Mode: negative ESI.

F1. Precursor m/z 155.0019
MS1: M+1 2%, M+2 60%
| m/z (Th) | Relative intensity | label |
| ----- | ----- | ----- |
| 96.960 | 100 | HO4S- loss of C3H6O |
| 75.009 | 33 | C2H3O3- loss of CH4O2S |
| 78.959 | 20 |  |
| 45.005 | 19 |  |
Likely formula C3H8O5S ([M-H]-, ion C3H7O5S-). RT = 765 s Energy setting: 77.

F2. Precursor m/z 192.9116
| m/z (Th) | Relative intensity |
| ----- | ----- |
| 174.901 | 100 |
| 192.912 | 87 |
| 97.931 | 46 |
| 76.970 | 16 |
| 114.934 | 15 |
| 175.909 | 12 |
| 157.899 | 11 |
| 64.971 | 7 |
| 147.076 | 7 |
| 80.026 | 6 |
Likely inorganic or metal-containing ion. This scan alone may not settle the call. RT = 765 s Energy setting: 77.

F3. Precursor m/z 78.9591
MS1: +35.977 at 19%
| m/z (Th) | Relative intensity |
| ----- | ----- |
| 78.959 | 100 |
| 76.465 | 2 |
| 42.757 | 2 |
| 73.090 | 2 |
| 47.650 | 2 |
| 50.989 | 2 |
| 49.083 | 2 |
Best ion formula, uncertain: CClO2-. This scan alone may not settle the call. RT = 765 s Energy setting: 77.

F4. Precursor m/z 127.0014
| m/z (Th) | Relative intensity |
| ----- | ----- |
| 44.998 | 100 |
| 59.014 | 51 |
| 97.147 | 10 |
Likely salt cluster ion: C3H4O4Na-. RT = 765 s Energy setting: 77.

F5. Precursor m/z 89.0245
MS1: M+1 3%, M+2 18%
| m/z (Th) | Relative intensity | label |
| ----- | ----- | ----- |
| 89.025 | 100 | C3H5O3- precursor |
| 43.019 | 42 | C2H3O- loss of CH2O2 |
| 72.597 | 7 |  |
| 41.236 | 6 |  |
| 69.660 | 6 |  |
| 70.479 | 6 |  |
The ion is C3H5O3-. This scan alone may not settle the call. RT = 765 s Energy setting: 77.

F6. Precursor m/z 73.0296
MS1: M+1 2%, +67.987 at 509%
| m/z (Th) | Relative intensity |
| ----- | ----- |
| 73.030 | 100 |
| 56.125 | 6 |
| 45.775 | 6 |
The ion is C3H5O2-. This scan alone may not settle the call. RT = 765 s Energy setting: 77.

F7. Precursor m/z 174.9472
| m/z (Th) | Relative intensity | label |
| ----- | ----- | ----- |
| 78.959 | 100 | O3P- loss of CH4O3S |
| 132.301 | 6 |  |
| 75.202 | 6 |  |
| 75.069 | 6 |  |
| 76.548 | 6 |  |
| 41.759 | 6 |  |
| 48.463 | 6 |  |
| 57.251 | 6 |  |
| 42.523 | 6 |  |
| 47.954 | 5 |  |
Best ion formula, uncertain: CH4O6PS-. RT = 766 s Energy setting: 77.

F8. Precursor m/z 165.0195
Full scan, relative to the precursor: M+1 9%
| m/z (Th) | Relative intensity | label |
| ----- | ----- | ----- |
| 121.030 | 100 | C7H5O2- loss of CO2 |
| 119.799 | 16 |  |
| 131.104 | 14 |  |
| 78.323 | 14 |  |
| 148.280 | 13 |  |
| 69.751 | 12 |  |
| 47.281 | 11 |  |
Likely formula C8H6O4 ([M-H]-, ion C8H5O4-). This scan alone may not settle the call. RT = 767 s Energy setting: 77.

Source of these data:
Acquired on: Thermo Orbitrap Exploris 240
Run type: pooled QC
Run details: material: Bacterial cells
Title: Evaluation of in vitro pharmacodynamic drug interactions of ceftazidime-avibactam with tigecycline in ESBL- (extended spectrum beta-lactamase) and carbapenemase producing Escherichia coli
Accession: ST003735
